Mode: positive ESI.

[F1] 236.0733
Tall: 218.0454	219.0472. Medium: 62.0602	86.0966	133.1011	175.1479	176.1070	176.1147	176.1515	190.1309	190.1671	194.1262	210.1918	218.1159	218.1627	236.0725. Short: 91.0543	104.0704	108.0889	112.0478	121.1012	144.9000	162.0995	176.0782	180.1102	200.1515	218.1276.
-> Tentative composition C12H14NO2S+. This ion alone may not settle the call. RT 933 s.

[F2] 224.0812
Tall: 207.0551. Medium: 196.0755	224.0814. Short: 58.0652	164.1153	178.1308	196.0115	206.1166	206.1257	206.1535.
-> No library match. Tentative formulas, best first: C13H10N3O+ (score 0.93, explains 50%). If right, neutral C13H9N3O, [M+H]+. Precursor loses NH3 to 207.0551. RT 933 s.

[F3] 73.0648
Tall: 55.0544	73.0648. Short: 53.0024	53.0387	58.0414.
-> Likely formula C4H8O ([M+H]+, ion C4H9O+). Likely class: Organooxygen compounds. RT 933 s.
Fragment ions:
- 55.0544 C4H7+ (H2O lost)
- 73.0648 C4H9O+ (precursor)
Ranked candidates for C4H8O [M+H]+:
- 0.47 Butanone, CCC(C)=O
- 0.11 2-methylpropanal, CC(C)C=O
- 0.42 something else

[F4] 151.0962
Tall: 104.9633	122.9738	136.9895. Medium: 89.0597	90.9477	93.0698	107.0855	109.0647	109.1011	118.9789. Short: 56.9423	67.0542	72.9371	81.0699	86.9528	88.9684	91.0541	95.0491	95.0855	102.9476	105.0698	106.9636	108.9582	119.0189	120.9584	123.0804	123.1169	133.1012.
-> Likely formula C6H14O4 ([M+H]+, ion C6H15O4+). Some main peaks are unassigned, so the spectrum may be mixed. RT 934 s.

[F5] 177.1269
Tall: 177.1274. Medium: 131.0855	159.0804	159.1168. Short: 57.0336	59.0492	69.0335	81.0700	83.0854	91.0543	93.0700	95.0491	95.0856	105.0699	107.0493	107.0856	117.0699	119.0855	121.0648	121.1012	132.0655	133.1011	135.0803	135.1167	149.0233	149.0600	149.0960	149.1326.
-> Ion formula C12H17O+; adduct and structure open. RT 934 s.
Fragment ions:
- 57.0336 C3H5O+ (C9H12 lost)
- 59.0492 C3H7O+ (C9H10 lost)
- 69.0335 C4H5O+ (C8H12 lost)
- 81.0700 C6H9+ (C6H8O lost)
- 83.0854 C6H11+ (C6H6O lost)
- 91.0543 C7H7+ (C5H10O lost)
- 93.0700 C7H9+ (C5H8O lost)
- 95.0491 C6H7O+ (C6H10 lost)
- 95.0856 C7H11+ (C5H6O lost)
- 105.0699 C8H9+ (C4H8O lost)
- 107.0493 C7H7O+ (C5H10 lost)
- 107.0856 C8H11+ (C4H6O lost)
- 117.0699 C9H9+ (C3H8O lost)
- 119.0855 C9H11+ (C3H6O lost)
- 121.0648 C8H9O+ (C4H8 lost)
- 121.1012 C9H13+ (C3H4O lost)
- 131.0855 C10H11+ (C2H6O lost)
- 133.1011 C10H13+ (C2H4O lost)
- 135.0803 C9H11O+ (C3H6 lost)
- 135.1167 C10H15+ (C2H2O lost)
- 149.0960 C10H13O+ (C2H4 lost)
- 149.1326 C11H17+ (CO lost)
- 159.1168 C12H15+ (H2O lost)
- 177.1274 C12H17O+ (precursor)

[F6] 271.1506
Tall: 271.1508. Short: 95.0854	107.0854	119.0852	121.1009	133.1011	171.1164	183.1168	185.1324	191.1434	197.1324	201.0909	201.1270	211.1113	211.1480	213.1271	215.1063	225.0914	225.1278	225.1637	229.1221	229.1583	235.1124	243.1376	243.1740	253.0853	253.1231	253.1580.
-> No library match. No formula scored well. Low-mass fragments fit 133.1011 C10H13+, 121.1009 C9H13+, 119.0852 C9H11+, 107.0854 C8H11+, 95.0854 C7H11+. RT 936 s.

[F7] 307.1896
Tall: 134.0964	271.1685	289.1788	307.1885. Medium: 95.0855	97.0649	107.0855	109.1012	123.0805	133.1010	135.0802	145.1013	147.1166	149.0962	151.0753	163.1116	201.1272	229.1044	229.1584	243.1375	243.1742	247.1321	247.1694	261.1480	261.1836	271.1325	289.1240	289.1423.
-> Ion formula C18H27O4+; adduct and structure open. This scan alone may not settle the call. RT 940 s.
Fragment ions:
- 95.0855 C7H11+
- 97.0649 C6H9O+
- 107.0855 C8H11+
- 109.1012 C8H13+ (C10H14O4 lost)
- 123.0805 C8H11O+ (C10H16O3 lost)
- 133.1010 C10H13+ (C8H14O4 lost)
- 135.0802 C9H11O+ (C9H16O3 lost)
- 145.1013 C11H13+ (C7H14O4 lost)
- 147.1166 C11H15+ (C7H12O4 lost)
- 149.0962 C10H13O+ (C8H14O3 lost)
- 151.0753 C9H11O2+ (C9H16O2 lost)
- 163.1116 C11H15O+ (C7H12O3 lost)
- 201.1272 C14H17O+ (C4H10O3 lost)
- 229.1584 C16H21O+ (C2H6O3 lost)
- 243.1375 C16H19O2+ (C2H8O2 lost)
- 243.1742 C17H23O+ (CH2O2 + H2O lost)
- 247.1321 C15H19O3+ (C3H8O lost)
- 247.1694 C16H23O2+ (C2H4O2 lost)
- 261.1480 C16H21O3+ (C2H6O lost)
- 261.1836 C17H25O2+ (CH2O2 lost)
- 271.1685 C18H23O2+ (2 H2O lost)
- 289.1788 C18H25O3+ (H2O lost)
- 307.1885 C18H27O4+ (precursor)

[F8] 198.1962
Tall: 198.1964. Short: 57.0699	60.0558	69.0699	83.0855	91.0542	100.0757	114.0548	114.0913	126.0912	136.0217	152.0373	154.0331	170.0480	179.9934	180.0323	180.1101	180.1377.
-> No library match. No formula scored well. Low-mass fragments fit 83.0855 C6H11+, 69.0699 C5H9+, 57.0699 C4H9+. RT 940 s.

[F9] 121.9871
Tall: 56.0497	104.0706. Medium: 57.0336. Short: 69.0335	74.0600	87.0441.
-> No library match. No formula scored well. RT 941 s.

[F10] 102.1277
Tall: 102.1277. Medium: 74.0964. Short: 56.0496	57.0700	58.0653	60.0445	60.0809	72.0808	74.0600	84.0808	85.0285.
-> [M+H]+ of C6H15N, probably Triethylamine, CCN(CC)CC. RT 942 s.
Fragment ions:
- 57.0700 C4H9+ (C2H7N lost)
- 58.0653 C3H8N+ (C3H8 lost)
- 60.0809 C3H10N+ (C3H6 lost)
- 72.0808 C4H10N+ (C2H6 lost)
- 74.0964 C4H12N+ (C2H4 lost)
- 102.1277 C6H16N+ (precursor)
Ranked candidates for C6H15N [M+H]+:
- 0.75 Triethylamine, CCN(CC)CC
- 0.25 something else

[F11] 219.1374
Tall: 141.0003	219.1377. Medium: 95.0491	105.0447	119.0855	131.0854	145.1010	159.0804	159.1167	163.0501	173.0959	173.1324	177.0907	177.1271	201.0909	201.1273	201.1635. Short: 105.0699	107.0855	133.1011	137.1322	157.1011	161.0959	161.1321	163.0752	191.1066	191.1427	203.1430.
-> Ion formula C14H19O2+; adduct and structure open. RT 943 s.
Fragment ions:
- 95.0491 C6H7O+ (C8H12O lost)
- 105.0699 C8H9+ (C6H10O2 lost)
- 107.0855 C8H11+ (C6H8O2 lost)
- 119.0855 C9H11+ (C5H8O2 lost)
- 131.0854 C10H11+ (C4H8O2 lost)
- 133.1011 C10H13+ (C4H6O2 lost)
- 137.1322 C10H17+ (C4H2O2 lost)
- 145.1010 C11H13+ (C3H6O2 lost)
- 157.1011 C12H13+ (C2H6O2 lost)
- 159.0804 C11H11O+ (C3H8O lost)
- 159.1167 C12H15+ (C2H4O2 lost)
- 161.0959 C11H13O+ (C3H6O lost)
- 161.1321 C12H17+ (C2H2O2 lost)
- 163.0752 C10H11O2+ (C4H8 lost)
- 173.0959 C12H13O+ (C2H6O lost)
- 173.1324 C13H17+ (CH2O2 lost)
- 177.0907 C11H13O2+ (C3H6 lost)
- 177.1271 C12H17O+ (C2H2O lost)
- 191.1066 C12H15O2+ (C2H4 lost)
- 191.1427 C13H19O+ (CO lost)
- 201.1273 C14H17O+ (H2O lost)
- 219.1377 C14H19O2+ (precursor)

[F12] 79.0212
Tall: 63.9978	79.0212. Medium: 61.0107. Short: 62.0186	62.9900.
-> [M+H]+ of C2H6OS: Dimethyl sulfoxide, C[S+](C)[O-]. RT 943 s.
Fragment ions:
- 61.0107 C2H5S+ (H2O lost)
- 79.0212 C2H7OS+ (precursor)
Ranked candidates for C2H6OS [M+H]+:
- 0.90 Dimethyl sulfoxide, C[S+](C)[O-]
- 0.10 something else

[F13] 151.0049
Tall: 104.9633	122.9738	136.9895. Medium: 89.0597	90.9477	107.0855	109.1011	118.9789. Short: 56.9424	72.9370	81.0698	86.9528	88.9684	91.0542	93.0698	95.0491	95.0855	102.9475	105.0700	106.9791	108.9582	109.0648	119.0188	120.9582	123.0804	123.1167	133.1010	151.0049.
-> Likely inorganic or metal-containing ion. RT 943 s.

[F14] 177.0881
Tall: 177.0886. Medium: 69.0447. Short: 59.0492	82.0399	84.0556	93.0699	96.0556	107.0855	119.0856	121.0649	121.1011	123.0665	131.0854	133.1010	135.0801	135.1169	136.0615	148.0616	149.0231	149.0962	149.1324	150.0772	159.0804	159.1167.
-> Tentative composition C7H9N6+. This scan alone may not settle the call. RT 944 s.
Fragment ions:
- 69.0447 C3H5N2+ (C4H4N4 lost)
- 82.0399 C3H4N3+ (C4H5N3 lost)
- 84.0556 C3H6N3+ (C4H3N3 lost)
- 96.0556 C4H6N3+ (C3H3N3 lost)
- 123.0665 C5H7N4+ (C2H2N2 lost)
- 136.0615 C5H6N5+ (C2H3N lost)
- 148.0616 C6H6N5+ (CH3N lost)
- 150.0772 C6H8N5+ (HCN lost)
- 177.0886 C7H9N6+ (precursor)

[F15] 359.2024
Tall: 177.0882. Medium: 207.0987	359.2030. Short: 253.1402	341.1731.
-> Ion formula C14H27N6O5+; adduct and structure open. RT 945 s.
Fragment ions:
- 207.0987 C7H15N2O5+ (C7H12N4 lost)
- 359.2030 C14H27N6O5+ (precursor)
Ranked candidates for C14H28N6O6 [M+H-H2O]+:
- 0.30 COCN(CO)c1nc(N(COC)COC)nc(N(COC)COC)n1
- 0.70 something else

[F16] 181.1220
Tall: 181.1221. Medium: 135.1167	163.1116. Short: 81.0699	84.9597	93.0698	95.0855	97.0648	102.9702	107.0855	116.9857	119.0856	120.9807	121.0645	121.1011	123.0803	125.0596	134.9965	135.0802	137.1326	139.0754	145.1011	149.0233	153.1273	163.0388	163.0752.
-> Likely formula C11H16O2 ([M+H]+, ion C11H17O2+). RT 946 s.
Fragment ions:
- 81.0699 C6H9+ (C5H8O2 lost)
- 93.0698 C7H9+ (C4H8O2 lost)
- 95.0855 C7H11+ (C4H6O2 lost)
- 97.0648 C6H9O+ (C5H8O lost)
- 107.0855 C8H11+ (C3H6O2 lost)
- 119.0856 C9H11+ (C2H6O2 lost)
- 121.0645 C8H9O+ (C3H8O lost)
- 121.1011 C9H13+ (C2H4O2 lost)
- 123.0803 C8H11O+ (C3H6O lost)
- 125.0596 C7H9O2+ (C4H8 lost)
- 135.0802 C9H11O+ (C2H6O lost)
- 135.1167 C10H15+ (CH2O2 lost)
- 137.1326 C10H17+ (CO2 lost)
- 139.0754 C8H11O2+ (C3H6 lost)
- 145.1011 C11H13+ (2 H2O lost)
- 153.1273 C10H17O+ (CO lost)
- 163.1116 C11H15O+ (H2O lost)
- 181.1221 C11H17O2+ (precursor)
Ranked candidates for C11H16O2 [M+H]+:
- 0.23 Dihydroactinidiolide, CC1(C)CCCC2(C)OC(=O)C=C12
- 0.77 something else

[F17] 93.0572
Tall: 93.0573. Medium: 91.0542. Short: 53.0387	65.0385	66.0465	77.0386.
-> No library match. No formula scored well. Precursor loses HCN to 66.0465. Low-mass fragments fit 77.0386 C6H5+, 65.0385 C5H5+, 53.0387 C4H5+. RT 946 s.

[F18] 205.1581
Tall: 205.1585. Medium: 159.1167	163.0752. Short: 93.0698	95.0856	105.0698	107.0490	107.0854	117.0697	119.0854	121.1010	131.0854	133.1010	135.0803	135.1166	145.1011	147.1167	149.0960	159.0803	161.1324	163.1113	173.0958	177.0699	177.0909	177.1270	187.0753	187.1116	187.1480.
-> Ion formula C14H21O+; adduct and structure open. RT 946 s.
Fragment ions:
- 93.0698 C7H9+ (C7H12O lost)
- 95.0856 C7H11+ (C7H10O lost)
- 105.0698 C8H9+ (C6H12O lost)
- 107.0490 C7H7O+ (C7H14 lost)
- 107.0854 C8H11+ (C6H10O lost)
- 117.0697 C9H9+ (C5H12O lost)
- 119.0854 C9H11+ (C5H10O lost)
- 121.1010 C9H13+ (C5H8O lost)
- 131.0854 C10H11+ (C4H10O lost)
- 133.1010 C10H13+ (C4H8O lost)
- 135.0803 C9H11O+ (C5H10 lost)
- 135.1166 C10H15+ (C4H6O lost)
- 145.1011 C11H13+ (C3H8O lost)
- 147.1167 C11H15+ (C3H6O lost)
- 149.0960 C10H13O+ (C4H8 lost)
- 159.1167 C12H15+ (C2H6O lost)
- 161.1324 C12H17+ (C2H4O lost)
- 163.1113 C11H15O+ (C3H6 lost)
- 177.1270 C12H17O+ (C2H4 lost)
- 187.1480 C14H19+ (H2O lost)
- 205.1585 C14H21O+ (precursor)

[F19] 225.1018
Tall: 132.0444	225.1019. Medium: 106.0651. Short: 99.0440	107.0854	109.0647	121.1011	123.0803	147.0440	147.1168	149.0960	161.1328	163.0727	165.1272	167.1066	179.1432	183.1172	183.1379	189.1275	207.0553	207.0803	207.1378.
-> Tentative composition C14H13N2O+. The call may need more than this one scan. RT 947 s.
Fragment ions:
- 106.0651 C7H8N+ (C7H5NO lost)
- 132.0444 C8H6NO+ (C6H7N lost)
- 225.1019 C14H13N2O+ (precursor)

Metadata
MS platform: Q Exactive HF
Sample metadata: method: LC-HRMS Q Exactive HF, positive mode; setting: river, Luxembourg monitoring; material: river surface water; extract: solid-phase extraction (HLB disk), acetonitrile/water 10:90
Data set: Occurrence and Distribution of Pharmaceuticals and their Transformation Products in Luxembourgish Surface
